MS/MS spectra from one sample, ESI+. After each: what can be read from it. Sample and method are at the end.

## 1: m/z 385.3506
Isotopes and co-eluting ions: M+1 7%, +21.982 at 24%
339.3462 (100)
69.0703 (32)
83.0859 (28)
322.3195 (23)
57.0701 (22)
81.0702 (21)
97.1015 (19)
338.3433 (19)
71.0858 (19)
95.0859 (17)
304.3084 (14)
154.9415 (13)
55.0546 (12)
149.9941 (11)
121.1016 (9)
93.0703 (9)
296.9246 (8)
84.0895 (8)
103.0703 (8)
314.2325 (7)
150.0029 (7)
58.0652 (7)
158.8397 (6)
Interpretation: Ion C23H46NO3+, likely [M+H]+ of C23H45NO3; structure open. The selected precursor is its M+1 isotope peak. Estimated probability 0.91. Observed at 10.7 min. Collision energy 35.

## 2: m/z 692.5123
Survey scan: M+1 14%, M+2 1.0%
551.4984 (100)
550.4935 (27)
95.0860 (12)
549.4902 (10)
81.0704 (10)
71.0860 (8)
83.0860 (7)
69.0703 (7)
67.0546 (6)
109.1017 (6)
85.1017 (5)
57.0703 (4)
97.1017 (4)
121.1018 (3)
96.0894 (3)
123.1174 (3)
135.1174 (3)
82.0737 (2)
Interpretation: Small ions: 109.1017 C8H13+, 95.0860 C7H11+, 85.1017 C6H13+, 83.0860 C6H11+, 81.0704 C6H9+, 71.0860 C5H11+, 69.0703 C5H9+, 67.0546 C5H7+. Observed at 10.7 min. Collision energy 35.

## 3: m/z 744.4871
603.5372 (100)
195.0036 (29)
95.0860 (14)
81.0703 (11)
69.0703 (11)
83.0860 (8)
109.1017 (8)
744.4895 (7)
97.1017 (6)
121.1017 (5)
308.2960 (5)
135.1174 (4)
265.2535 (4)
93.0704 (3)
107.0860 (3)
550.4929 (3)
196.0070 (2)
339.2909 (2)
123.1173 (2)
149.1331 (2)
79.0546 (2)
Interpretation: Tentative composition C38H73NaO10P+. The spectrum may be mixed. Observed at 10.7 min. Collision energy 35.

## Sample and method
Source: Vibrio cholerae
MS platform: Thermo Fusion Orbitrap
Strain: N16961 background
Material: bacterial cells
Method: rp pos
Sample: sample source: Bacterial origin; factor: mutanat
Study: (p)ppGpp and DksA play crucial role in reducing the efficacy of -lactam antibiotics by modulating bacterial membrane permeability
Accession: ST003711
